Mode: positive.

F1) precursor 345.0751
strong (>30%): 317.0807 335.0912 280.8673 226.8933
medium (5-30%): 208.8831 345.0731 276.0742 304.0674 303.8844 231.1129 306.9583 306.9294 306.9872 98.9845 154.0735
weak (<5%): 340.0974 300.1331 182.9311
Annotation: Reads as inorganic or metal-containing ion. tR 194 s.

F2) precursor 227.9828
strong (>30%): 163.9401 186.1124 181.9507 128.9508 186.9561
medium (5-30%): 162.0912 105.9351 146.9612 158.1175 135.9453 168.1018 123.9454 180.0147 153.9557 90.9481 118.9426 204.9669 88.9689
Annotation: Reads as inorganic or metal-containing ion. tR 185 s.

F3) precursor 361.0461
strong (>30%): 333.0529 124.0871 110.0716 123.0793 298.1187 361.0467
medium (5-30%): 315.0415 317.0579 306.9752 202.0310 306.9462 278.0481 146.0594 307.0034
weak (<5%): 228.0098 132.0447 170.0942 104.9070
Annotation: Neutral losses: CH2O2 to 315.0415. By mass alone: 124.0871 C6H10N3+, 110.0716 C5H8N3+. Possible markers: 110.0716 (histidine immonium). tR 187 s.

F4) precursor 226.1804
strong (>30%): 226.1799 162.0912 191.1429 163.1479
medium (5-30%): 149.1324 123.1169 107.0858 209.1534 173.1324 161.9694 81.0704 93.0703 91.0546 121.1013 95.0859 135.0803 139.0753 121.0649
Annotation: Likely formula C13H20O2 ([M+NH4]+, ion C13H24NO2+). tR 193 s.
Assigned peaks: 226.1799 precursor; 209.1534 C13H21O2+; 191.1429 C13H19O+; 173.1324 C13H17+; 163.1479 C12H19+; 149.1324 C11H17+; 139.0753 C8H11O2+; 123.1169 C9H15+; 121.1013 C9H13+; 121.0649 C8H9O+; 107.0858 C8H11+; 95.0859 C7H11+; 93.0703 C7H9+; 91.0546 C7H7+; 81.0704 C6H9+

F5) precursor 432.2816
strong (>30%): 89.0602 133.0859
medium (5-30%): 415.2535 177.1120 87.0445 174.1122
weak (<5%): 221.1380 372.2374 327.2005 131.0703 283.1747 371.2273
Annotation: [M+NH4]+ of C18H38O10, probably Nonaethylene glycol, OCCOCCOCCOCCOCCOCCOCCOCCOCCO. tR 194 s.
Assigned peaks: 415.2535 C18H39O10+; 177.1120 C8H17O4+ (*CCOCCOCCOCCO); 174.1122 C8H16NO3+; 133.0859 C6H13O3+ (*CCOCCOCCO); 89.0602 C4H9O2+ (*CCOCCO); 87.0445 C4H7O2+
Structure candidates for C18H38O10 [M+NH4]+, most likely first: Nonaethylene glycol, OCCOCCOCCOCCOCCOCCOCCOCCOCCO: 0.88; something else: 0.12

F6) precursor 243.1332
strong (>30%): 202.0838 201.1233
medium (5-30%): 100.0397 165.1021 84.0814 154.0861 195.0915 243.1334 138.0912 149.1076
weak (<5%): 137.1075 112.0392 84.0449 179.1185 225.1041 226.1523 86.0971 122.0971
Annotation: Tentatively UNII-73HDP58ZFK, CC(=O)N(O)CCCCCN1C(=O)CCC1=O (C11H18N2O4, [M+H]+). tR 182 s.
Assigned peaks: 243.1334 precursor; 201.1233 C9H17N2O3+; 165.1021 C9H13N2O+; 154.0861 C8H12NO2+; 149.1076 C9H13N2+; 138.0912 C8H12NO+; 137.1075 C8H13N2+; 100.0397 C4H6NO2+; 84.0814 C5H10N+
Structure candidates for C11H18N2O4 [M+H]+, most likely first: UNII-73HDP58ZFK, CC(=O)N(O)CCCCCN1C(=O)CCC1=O: 0.63; something else: 0.37

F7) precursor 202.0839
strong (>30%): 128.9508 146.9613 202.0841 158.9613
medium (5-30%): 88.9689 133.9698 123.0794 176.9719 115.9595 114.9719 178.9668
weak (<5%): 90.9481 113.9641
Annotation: Reads as inorganic or metal-containing ion. tR 183 s.

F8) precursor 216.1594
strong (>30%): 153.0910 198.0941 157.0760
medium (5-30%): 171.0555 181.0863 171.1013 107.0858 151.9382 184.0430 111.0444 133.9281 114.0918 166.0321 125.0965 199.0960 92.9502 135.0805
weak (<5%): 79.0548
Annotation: Composition C11H22NO3+; not identified further. Some main peaks are unassigned, so the spectrum may be mixed. tR 191 s.

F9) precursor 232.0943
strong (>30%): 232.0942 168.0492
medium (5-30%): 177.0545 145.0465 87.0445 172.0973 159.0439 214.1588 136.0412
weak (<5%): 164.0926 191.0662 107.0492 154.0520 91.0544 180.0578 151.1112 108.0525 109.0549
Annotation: Composition C11H15NNaO3+; not identified further. Another ion of the same compound would help confirm this. tR 188 s.

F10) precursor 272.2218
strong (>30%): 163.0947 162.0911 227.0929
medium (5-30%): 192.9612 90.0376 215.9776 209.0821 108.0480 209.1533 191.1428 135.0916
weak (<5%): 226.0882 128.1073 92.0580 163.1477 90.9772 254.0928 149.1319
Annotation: Tentative composition C15H30NO3+. Some main peaks are unassigned, so the spectrum may be mixed. tR 191 s.

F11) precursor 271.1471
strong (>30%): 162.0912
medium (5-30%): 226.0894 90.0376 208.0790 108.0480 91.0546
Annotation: Tentative composition C16H19N2O2+. tR 186 s.
Assigned peaks: 162.0912 C10H12NO+; 91.0546 C7H7+

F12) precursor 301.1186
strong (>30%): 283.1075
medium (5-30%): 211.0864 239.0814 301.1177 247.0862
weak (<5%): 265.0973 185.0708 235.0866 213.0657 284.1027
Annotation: Tentatively 3,4,5-trihydroxy-1-(9H-pyrido[3,4-b]indol-1-yl)pentan-1-one, O=C(CC(O)C(O)CO)c1nccc2c1[nH]c1ccccc12 (C16H16N2O4, [M+H]+). Class: Harmala alkaloids. tR 180 s.
Assigned peaks: 301.1177 precursor; 283.1075 C16H15N2O3+; 265.0973 C16H13N2O2+; 247.0862 C16H11N2O+; 239.0814 C14H11N2O2+; 211.0864 C13H11N2O+
Structure candidates for C16H16N2O4 [M+H]+, most likely first: 3,4,5-trihydroxy-1-(9H-pyrido[3,4-b]indol-1-yl)pentan-1-one, O=C(CC(O)C(O)CO)c1nccc2c1[nH]c1ccccc12: 0.64; 3,4,5-trihydroxy-2-(9H-pyrido[3,4-b]indol-1-yl)pentanal, O=CC(c1nccc2c1[nH]c1ccccc12)C(O)C(O)CO: 0.03; something else: 0.33

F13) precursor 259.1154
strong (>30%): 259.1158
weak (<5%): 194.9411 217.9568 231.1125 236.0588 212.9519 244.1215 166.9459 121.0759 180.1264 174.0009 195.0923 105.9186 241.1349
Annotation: Composition C10H20NaO6+; not identified further. Another ion of the same compound would help confirm this. tR 178 s.

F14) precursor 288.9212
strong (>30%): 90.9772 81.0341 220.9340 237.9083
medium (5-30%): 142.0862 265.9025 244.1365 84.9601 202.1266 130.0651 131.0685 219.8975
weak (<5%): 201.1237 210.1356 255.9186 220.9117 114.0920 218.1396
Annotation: Reads as inorganic or metal-containing ion. tR 183 s.

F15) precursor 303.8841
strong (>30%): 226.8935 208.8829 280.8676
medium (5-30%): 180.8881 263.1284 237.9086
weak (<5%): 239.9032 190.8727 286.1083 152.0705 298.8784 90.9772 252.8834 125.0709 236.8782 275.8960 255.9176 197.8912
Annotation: Reads as inorganic or metal-containing ion. tR 186 s.

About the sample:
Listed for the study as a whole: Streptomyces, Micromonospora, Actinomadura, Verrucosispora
Acquired on: Q Exactive
Medium: medium A1
Method: Q Exactive, C18, positive mode
Strain: PTE-040
Time: 7 days
Extract: ethyl acetate
Material: bacterial culture crude extract
Dataset: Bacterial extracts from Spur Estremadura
